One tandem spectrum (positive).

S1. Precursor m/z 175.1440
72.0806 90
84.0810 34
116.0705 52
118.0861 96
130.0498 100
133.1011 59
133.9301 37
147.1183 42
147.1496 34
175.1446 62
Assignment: Losses from the precursor: CO to 147.1496, C3H9N to 116.0705, C3H9NO2 to 84.0810. Small ions: 147.1496 C7H19N2O+, 118.0861 C5H12NO2+, 116.0705 C5H10NO2+, 84.0810 C5H10N+, 72.0806 C4H10N+.
